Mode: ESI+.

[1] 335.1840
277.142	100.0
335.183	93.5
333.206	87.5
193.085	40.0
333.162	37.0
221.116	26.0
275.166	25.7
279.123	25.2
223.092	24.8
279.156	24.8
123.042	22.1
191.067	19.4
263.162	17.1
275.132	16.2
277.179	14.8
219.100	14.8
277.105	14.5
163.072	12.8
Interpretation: Precursor loses C4H8 to 279.123. Elutes at 12.8 min.

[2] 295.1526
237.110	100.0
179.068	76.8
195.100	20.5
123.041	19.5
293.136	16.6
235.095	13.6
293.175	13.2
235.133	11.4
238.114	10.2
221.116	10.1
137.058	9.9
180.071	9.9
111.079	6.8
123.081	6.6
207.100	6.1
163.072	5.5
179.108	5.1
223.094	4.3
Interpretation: Tentative composition C14H24NaO5+. Elutes at 12.9 min.
Possible structures for C14H24O5 [M+Na]+ (probability): 0.16 1,2-bis[(4S)-2,2-dimethyl-1,3-dioxolan-4-yl]but-3-en-2-ol, C=CC(O)(CC1COC(C)(C)O1)C1COC(C)(C)O1 | 0.84 not listed
Peaks: 111.079 C5H12NaO+ | 207.100 C10H16NaO3+ (C4H8O2 lost) | 221.116 C11H18NaO3+ (C3H6O2 lost) | 223.094 C10H16NaO4+ (C4H8O lost) | 235.095 C11H16NaO4+ (C3H8O lost)

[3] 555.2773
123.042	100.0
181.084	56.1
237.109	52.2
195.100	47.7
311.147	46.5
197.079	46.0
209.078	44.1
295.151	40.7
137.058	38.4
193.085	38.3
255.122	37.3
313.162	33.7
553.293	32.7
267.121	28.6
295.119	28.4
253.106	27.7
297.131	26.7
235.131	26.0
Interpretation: Tentative formulas, best first: C26H44NaO11+ (score 0.09, explains 95%). Elutes at 13.0 min.

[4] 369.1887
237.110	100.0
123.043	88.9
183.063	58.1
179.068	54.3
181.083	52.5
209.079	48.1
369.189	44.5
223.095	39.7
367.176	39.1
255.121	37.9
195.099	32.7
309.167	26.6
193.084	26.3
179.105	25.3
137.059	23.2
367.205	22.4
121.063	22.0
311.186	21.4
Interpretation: Likely formula C17H30O7 ([M+Na]+, ion C17H30NaO7+). A better scan would help confirm this. Elutes at 13.1 min.
Peaks: 223.095 C10H16NaO4+ | 309.167 C15H26NaO5+ (C2H4O2 lost) | 369.189 C17H30NaO7+ (precursor)

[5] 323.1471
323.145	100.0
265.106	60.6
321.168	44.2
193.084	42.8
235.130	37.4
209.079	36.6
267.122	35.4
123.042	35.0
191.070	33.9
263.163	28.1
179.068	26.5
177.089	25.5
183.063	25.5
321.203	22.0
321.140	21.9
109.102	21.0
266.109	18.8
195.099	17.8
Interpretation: Fragments with one fitting formula: 109.102 C8H13+. Elutes at 13.1 min.

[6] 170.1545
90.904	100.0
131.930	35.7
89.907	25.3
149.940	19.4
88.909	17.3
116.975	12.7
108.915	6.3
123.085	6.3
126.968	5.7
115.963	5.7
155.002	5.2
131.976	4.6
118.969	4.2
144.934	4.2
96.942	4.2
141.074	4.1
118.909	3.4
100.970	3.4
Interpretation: Reads as inorganic or metal-containing ion. Elutes at 13.2 min.

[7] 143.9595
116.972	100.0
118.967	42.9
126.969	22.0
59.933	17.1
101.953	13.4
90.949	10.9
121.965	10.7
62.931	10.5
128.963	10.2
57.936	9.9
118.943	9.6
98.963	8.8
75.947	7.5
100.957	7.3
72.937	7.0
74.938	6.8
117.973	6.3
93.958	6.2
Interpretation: Reads as inorganic or metal-containing ion. Elutes at 13.2 min.

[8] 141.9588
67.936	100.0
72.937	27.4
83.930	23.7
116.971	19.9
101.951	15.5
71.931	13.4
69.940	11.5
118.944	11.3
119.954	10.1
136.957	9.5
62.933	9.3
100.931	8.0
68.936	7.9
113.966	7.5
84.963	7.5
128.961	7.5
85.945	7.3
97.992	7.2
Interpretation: Reads as inorganic or metal-containing ion. Elutes at 13.3 min.

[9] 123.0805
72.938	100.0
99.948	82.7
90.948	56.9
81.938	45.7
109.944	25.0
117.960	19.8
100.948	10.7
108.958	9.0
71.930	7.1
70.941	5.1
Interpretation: Tentative composition C8H11O+. This spectrum alone may not be enough to confirm it. Much of the strong signal is not assigned to this ion. Elutes at 13.3 min.

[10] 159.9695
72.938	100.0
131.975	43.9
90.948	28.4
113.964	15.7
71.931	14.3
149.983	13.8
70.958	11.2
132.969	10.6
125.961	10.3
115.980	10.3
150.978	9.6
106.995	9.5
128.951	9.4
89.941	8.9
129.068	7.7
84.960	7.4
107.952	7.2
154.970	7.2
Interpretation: Reads as inorganic or metal-containing ion. Elutes at 13.4 min.

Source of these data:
Species: Vigna unguiculata
Instrument: maXis
Study design: Untargeted mass spectrometry of methanol extracts from legume (cowpea) food samples, part of a legume consumption study that also involved human urine. Samples are cowpea varieties and a few complex food samples, with blanks.
Extract: methanol
Strain: ADUA
Method: 2-fold diluted
Project: legume consumption untargeted MS data
Keywords: legume, foodomics, urine, human, food
